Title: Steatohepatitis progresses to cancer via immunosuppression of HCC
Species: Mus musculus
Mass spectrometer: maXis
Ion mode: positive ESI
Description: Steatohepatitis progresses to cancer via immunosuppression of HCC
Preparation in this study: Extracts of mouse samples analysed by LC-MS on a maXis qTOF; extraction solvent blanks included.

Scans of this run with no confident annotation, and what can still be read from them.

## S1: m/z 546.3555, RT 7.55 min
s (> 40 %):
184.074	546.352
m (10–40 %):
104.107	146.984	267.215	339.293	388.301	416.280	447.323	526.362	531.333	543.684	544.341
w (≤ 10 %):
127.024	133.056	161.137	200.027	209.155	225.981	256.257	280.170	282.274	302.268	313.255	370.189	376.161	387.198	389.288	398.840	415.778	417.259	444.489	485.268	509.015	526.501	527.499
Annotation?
C28H53NO7P+; most likely C28H52NO7P as [M+H]+. No structure assigned.

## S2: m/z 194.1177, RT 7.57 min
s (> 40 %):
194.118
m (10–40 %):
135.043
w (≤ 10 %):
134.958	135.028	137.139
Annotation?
Best ion formula, uncertain: C11H16NO2+.

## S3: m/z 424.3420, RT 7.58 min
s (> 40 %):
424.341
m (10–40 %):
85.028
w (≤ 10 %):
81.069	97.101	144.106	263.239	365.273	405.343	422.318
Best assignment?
The ion is C25H46NO4+. Class: Fatty Acyls. This scan alone may not settle the call. Confidence 0.94.
Peak assignments: 81.069 C6H9+ | 85.028 C4H5O2+ | 97.101 C7H13+ | 424.341 precursor

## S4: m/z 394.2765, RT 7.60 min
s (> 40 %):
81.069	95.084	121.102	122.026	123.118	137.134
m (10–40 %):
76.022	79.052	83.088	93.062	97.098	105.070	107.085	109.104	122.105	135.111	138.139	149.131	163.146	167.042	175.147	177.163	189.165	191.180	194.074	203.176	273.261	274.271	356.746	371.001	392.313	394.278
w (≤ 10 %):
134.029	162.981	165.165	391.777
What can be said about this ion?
The ion is C23H40NO2S+. This scan alone may not settle the call.

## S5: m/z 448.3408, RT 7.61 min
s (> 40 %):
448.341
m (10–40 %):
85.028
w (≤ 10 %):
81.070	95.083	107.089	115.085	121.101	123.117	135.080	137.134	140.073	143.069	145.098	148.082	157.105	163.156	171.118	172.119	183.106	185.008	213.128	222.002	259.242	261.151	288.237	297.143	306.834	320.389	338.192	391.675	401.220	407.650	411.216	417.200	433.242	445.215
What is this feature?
Best ion formula, uncertain: C27H46NO4+.

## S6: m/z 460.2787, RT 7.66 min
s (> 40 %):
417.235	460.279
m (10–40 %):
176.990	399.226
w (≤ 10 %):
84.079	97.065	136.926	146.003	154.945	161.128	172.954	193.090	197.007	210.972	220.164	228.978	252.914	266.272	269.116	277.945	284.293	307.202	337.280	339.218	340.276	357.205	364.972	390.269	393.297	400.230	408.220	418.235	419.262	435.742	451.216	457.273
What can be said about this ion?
A weak lead: LPE O-16:1, C21H44NO6P, [M+Na]+.

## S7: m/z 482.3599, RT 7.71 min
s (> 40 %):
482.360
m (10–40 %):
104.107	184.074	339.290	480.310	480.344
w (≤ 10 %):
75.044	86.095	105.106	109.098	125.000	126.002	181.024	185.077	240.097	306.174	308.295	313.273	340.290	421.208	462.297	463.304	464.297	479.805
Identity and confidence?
Probably LPC O-16:0, C24H52NO6P, as [M+H]+. Confidence 0.73.
Peak assignments: 86.095 C5H12N+ | 104.107 C5H14NO+ | 125.000 C2H6O4P+ | 184.074 C5H15NO4P+ | 339.290 C21H39O3+ | 482.360 precursor

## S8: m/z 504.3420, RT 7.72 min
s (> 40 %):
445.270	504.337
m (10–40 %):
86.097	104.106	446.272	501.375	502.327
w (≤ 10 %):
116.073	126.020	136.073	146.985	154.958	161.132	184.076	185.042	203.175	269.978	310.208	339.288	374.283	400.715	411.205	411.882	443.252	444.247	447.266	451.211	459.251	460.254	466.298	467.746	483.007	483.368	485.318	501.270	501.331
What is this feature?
Neutral losses: C3H9N to 445.270. Low-mass fragments fit 161.132 C12H17+.

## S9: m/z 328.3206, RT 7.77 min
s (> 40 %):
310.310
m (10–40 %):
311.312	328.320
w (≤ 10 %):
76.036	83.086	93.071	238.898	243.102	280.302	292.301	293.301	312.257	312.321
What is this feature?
C20H42NO2+; most likely C20H41NO2 as [M+H]+. No structure assigned. This scan alone may not settle the call. Confidence 0.78.
Peak assignments: 83.086 C6H11+ | 310.310 C20H40NO+ | 328.320 precursor

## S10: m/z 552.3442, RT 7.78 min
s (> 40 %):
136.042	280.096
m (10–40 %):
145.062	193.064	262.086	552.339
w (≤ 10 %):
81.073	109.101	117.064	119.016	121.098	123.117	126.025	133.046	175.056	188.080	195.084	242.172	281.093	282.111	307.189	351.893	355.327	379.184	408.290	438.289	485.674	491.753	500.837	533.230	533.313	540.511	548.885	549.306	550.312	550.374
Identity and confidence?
Best ion formula, uncertain: C30H51NO6P+. Another ion of the same compound would help confirm this. Confidence 0.85.
Peak assignments: 109.101 C8H13+ | 123.117 C9H15+ | 193.064 C14H9O+ | 262.086 C17H12NO2+ | 280.096 C17H14NO3+ | 281.093 C14H18O4P+ | 408.290 C27H38NO2+ | 552.339 precursor

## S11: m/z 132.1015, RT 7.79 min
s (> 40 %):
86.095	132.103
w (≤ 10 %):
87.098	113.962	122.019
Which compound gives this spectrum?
[M+H]+ of C6H13NO2; a weak lead is Leucine, CC(C)CC(N)C(=O)O or something close to it. Class: Carboxylic acids and derivatives. This scan alone may not settle the call. Confidence 0.51.
Structure candidates for C6H13NO2 [M+H]+, most likely first: Leucine, CC(C)CC(N)C(=O)O 0.51 | Isoleucine, CCC(C)C(N)C(=O)O 0.05 | none of these 0.44
Peak assignments: 86.095 C5H12N+ | 132.103 precursor

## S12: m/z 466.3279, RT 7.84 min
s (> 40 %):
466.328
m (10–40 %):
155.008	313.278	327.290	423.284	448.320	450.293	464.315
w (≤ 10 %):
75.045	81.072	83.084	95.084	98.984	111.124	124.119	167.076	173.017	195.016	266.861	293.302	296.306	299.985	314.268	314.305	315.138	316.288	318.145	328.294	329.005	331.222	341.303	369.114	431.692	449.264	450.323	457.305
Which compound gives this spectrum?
Best ion formula, uncertain: C23H49NO6P+. This scan alone may not settle the call.

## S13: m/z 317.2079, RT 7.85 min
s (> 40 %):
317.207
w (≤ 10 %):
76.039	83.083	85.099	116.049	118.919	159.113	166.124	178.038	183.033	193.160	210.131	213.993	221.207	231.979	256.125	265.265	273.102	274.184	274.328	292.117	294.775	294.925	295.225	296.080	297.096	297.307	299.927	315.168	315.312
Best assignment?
The ion is C18H30NaO3+. Another ion of the same compound would help confirm this.

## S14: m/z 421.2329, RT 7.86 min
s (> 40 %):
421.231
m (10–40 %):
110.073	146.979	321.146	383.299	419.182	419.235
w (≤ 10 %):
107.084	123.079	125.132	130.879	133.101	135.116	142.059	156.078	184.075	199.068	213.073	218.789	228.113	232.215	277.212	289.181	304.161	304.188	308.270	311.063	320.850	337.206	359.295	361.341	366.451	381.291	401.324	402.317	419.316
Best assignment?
Best ion formula, uncertain: C18H39NaO7P+. This scan alone may not settle the call.

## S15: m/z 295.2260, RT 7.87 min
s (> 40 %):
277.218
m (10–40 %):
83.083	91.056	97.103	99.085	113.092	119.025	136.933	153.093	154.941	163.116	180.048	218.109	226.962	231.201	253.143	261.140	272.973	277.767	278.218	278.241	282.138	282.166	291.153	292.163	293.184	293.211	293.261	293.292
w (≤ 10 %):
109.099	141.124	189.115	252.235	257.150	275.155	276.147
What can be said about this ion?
The ion is C18H31O3+. This scan alone may not settle the call. Some main peaks are unassigned, so the spectrum may be mixed.

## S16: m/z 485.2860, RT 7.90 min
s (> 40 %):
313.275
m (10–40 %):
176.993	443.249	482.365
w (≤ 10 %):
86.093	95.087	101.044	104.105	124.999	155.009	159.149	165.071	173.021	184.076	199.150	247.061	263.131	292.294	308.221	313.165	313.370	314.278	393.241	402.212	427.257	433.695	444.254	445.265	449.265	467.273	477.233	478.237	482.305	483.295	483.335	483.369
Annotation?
Probably LPG 16:0, C22H45O9P, as [M+H]+. This scan alone may not settle the call. Confidence 0.70.
Peak assignments: 155.009 C3H8O5P+ | 313.275 C19H37O3+ | 449.265 C22H42O7P+
